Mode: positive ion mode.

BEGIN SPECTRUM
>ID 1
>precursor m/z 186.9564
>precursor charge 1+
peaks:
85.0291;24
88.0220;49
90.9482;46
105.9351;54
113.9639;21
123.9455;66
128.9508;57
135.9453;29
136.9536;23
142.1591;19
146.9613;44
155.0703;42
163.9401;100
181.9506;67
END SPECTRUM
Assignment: Reads as inorganic or metal-containing ion. RT 2.1 min.

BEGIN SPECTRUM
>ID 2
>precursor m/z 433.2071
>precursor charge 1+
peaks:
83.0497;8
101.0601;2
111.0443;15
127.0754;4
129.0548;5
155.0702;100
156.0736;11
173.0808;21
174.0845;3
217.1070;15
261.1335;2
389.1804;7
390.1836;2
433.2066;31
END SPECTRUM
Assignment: [M+H]+ of C20H32O10; best candidate, uncertain: 1,4,7,14,17,20-hexaoxacyclohexacosane-8,13,21,26-tetrone, O=C1CCCCC(=O)OCCOCCOC(=O)CCCCC(=O)OCCOCCO1. Class: Carboxylic acids and derivatives. RT 2.1 min.
Structure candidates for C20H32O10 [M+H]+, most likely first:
- 1,4,7,14,17,20-hexaoxacyclohexacosane-8,13,21,26-tetrone, O=C1CCCCC(=O)OCCOCCOC(=O)CCCCC(=O)OCCOCCO1 0.67
- something else 0.33
Peaks:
- 83.0497 C5H7O+
- 111.0443 C6H7O2+
- 127.0754 C7H11O2+
- 129.0548 C6H9O3+
- 155.0702 C8H11O3+
- 173.0808 C8H13O4+
- 217.1070 C10H17O5+
- 389.1804 C18H29O9+ loss of C2H4O
- 433.2066 precursor

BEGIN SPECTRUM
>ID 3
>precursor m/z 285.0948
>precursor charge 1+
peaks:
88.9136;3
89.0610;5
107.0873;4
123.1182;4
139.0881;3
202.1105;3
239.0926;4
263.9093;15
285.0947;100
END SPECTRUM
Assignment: Tentative composition C11H18NaO7+. This ion alone may not settle the call. RT 2.1 min.

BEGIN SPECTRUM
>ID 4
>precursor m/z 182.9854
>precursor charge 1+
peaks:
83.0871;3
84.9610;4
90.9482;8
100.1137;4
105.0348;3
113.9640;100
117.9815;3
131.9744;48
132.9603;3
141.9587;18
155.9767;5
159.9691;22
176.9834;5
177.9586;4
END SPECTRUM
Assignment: Reads as inorganic or metal-containing ion. RT 2.1 min.

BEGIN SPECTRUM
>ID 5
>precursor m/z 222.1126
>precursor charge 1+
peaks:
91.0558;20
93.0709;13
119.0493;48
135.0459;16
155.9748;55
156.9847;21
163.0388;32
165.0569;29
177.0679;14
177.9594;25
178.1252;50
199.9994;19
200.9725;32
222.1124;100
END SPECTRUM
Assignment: The ion is C12H16NO3+. RT 2.1 min.

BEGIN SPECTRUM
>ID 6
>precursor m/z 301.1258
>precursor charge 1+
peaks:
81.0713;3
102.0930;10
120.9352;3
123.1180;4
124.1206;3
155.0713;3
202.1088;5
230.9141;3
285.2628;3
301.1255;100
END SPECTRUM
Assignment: The ion is C12H22NaO7+. This ion alone may not settle the call. RT 2.1 min.

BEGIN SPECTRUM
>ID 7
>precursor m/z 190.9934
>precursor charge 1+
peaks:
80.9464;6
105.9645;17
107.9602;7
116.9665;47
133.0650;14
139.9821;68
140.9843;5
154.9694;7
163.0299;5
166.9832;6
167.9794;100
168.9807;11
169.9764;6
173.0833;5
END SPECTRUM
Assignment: Reads as inorganic or metal-containing ion. RT 2.1 min.

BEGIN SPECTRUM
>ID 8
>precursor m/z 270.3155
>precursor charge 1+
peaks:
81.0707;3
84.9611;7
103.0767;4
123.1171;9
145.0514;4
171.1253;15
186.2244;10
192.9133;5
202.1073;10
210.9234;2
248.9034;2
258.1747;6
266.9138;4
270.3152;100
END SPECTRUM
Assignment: Tentative composition C18H40N+. This scan alone may not settle the call. RT 2.1 min.

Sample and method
Organism or sample type: Homo sapiens
Instrument: Q Exactive
Preparation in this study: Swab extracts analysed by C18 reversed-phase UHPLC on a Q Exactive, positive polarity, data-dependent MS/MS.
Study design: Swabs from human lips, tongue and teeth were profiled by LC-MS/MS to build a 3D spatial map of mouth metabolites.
Material: mouth swab
Method: C18 RP-UHPLC, Q Exactive, positive mode
Dataset: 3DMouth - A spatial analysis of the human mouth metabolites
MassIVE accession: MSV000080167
